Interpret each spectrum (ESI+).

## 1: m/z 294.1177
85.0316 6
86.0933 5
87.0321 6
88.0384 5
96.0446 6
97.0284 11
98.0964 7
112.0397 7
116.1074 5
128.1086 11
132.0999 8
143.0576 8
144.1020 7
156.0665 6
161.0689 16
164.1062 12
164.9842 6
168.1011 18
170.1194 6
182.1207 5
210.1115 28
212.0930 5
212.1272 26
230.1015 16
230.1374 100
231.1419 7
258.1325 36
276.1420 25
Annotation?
Ion formula probably C11H20NO8+. The call may need more than this one scan. RT 0.3 min.

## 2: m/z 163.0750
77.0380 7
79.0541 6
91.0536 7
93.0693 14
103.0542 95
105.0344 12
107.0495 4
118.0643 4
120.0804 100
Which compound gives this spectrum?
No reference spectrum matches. Formula: undetermined. Mass differences fit C2H4O2 to 103.0542. Low-mass fragments fit 103.0542 C8H7+, 79.0541 C6H7+. RT 0.5 min.

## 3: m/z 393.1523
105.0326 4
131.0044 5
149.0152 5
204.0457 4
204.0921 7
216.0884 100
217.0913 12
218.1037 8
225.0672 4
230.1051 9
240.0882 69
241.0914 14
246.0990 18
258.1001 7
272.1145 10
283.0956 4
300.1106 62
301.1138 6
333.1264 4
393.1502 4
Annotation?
[M+H]+ of C16H20N6O6; best candidate, uncertain: COC(=O)NC(C(=O)OC)C(O)Cc1c(C)nc2n(C)c3nc[nH]c3c(=O)n12. Class: Carboxylic acids and derivatives. RT 2.8 min.
Peaks:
- 225.0672 C13H9N2O2+ (loss of C3H12N4O4)
- 300.1106 C14H14N5O3+ (loss of C2H7NO3)
- 393.1502 precursor
Structure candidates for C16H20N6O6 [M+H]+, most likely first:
- COC(=O)NC(C(=O)OC)C(O)Cc1c(C)nc2n(C)c3nc[nH]c3c(=O)n12 (0.65)
- COC(=O)NC(CC(O)c1c(C)nc2n(C)c3nc[nH]c3c(=O)n12)C(=O)OC (in silico) (0.03)
- none of these (0.32)

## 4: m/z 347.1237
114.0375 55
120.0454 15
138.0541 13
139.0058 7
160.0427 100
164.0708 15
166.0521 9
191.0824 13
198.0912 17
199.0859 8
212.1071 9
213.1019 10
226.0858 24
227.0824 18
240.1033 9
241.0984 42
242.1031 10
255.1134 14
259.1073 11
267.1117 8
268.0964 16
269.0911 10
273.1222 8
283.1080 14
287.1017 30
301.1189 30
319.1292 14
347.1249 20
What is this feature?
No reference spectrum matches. Formula: undetermined. Mass differences fit CO to 319.1292, CH2O2 to 301.1189, C2H4O2 to 287.1017, CH2O2 + H2O to 283.1080. RT 3.2 min.

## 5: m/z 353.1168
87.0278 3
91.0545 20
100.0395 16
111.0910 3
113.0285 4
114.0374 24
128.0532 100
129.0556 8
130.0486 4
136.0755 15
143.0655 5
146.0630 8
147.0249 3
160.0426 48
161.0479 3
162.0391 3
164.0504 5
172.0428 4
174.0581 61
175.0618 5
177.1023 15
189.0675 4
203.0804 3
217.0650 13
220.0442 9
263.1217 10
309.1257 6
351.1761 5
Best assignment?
[M+H]+ of C16H20N2O5S; best candidate, uncertain: Benzylpenicilloic acid, CC1(C)SC(C(NC(=O)Cc2ccccc2)C(=O)O)NC1C(=O)O. Class: Carboxylic acids and derivatives. RT 3.3 min.
Peaks:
- 91.0545 C7H7+
- 100.0395 C4H6NO2+
- 114.0374 C5H8NS+
- 128.0532 C6H10NS+
- 136.0755 C8H10NO+
- 146.0630 C6H12NOS+
- 160.0426 C6H10NO2S+ (loss of C10H11NO3)
- 174.0581 C7H12NO2S+ (loss of C9H9NO3)
- 177.1023 C10H13N2O+ (loss of C6H8O4S)
- 217.0650 C8H13N2O3S+ (loss of C8H8O2)
- 220.0442 C11H10NO2S+ (loss of C5H11NO3)
- 263.1217 C14H19N2OS+ (loss of C2H2O4)
- 309.1257 C15H21N2O3S+ (loss of CO2)
Structure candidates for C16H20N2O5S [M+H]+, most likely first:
- Benzylpenicilloic acid, CC1(C)SC(C(NC(=O)Cc2ccccc2)C(=O)O)NC1C(=O)O (0.68)
- CC1(C)C(C(=O)O)N2C(=O)C(NC(=O)Cc3ccccc3)C2[SH]1O (0.07)
- none of these (0.25)

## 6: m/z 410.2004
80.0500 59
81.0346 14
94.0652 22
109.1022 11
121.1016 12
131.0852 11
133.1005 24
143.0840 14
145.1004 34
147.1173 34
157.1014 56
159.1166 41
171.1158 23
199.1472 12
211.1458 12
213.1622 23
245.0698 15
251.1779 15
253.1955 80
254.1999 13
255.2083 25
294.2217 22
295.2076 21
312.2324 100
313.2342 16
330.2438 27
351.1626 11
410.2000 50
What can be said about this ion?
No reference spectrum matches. Formula: undetermined. Mass differences fit SO3 to 330.2438. Low-mass fragments fit 159.1166 C12H15+, 157.1014 C12H13+, 147.1173 C11H15+, 131.0852 C10H11+, 121.1016 C9H13+, 109.1022 C8H13+, 94.0652 C6H8N+, 81.0346 C5H5O+, 80.0500 C5H6N+. RT 3.5 min.

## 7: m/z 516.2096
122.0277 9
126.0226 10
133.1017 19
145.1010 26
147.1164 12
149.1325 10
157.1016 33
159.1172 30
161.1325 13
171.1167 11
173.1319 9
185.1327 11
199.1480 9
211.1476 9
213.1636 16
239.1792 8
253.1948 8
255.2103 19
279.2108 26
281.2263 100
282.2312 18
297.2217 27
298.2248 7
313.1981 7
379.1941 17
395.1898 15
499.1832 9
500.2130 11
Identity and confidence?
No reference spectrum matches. Candidate ion formulas, none certain: C23H34NO12+, score 0.67; C22H35N3O9P+, score 0.11. If right, neutral C23H30O12, [M+NH4]+. Under C23H34NO12+: fragments: 499.1832 C23H31O12+, 395.1898 C17H31O10+, 379.1941 C17H31O9+, 297.2217 C21H29O+, 279.2108 C21H27+, 255.2103 C19H27+, 253.1948 C19H25+, 239.1792 C18H23+, 213.1636 C16H21+, 211.1476 C16H19+, 199.1480 C15H19+, 185.1327 C14H17+, 173.1319 C13H17+, 171.1167 C13H15+, 161.1325 C12H17+, 159.1172 C12H15+, 157.1016 C12H13+, 149.1325 C11H17+, 147.1164 C11H15+, 145.1010 C11H13+, 133.1017 C10H13+. RT 3.7 min.

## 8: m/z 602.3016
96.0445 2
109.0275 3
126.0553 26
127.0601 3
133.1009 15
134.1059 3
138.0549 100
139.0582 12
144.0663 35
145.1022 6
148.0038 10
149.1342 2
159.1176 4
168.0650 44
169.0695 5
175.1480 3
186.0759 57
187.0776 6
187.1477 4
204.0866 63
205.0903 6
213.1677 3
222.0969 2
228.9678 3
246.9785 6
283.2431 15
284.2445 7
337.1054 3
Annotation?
Ion formula probably C29H48NO10S+. RT 3.9 min.
Peaks:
- 126.0553 C6H8NO2+
- 133.1009 C10H13+
- 138.0549 C7H8NO2+
- 144.0663 C6H10NO3+
- 145.1022 C11H13+
- 168.0650 C8H10NO3+
- 186.0759 C8H12NO4+
- 204.0866 C8H14NO5+
- 283.2431 C21H31+

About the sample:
Organism or sample type: Homo sapiens
Acquired on: maXis
Clinical group: preterm infant
Method: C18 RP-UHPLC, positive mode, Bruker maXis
Material: infant stool
Dataset: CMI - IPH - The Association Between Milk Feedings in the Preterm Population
Tags: human, preterm infant, breastmilk, fecal, IPH
Accession: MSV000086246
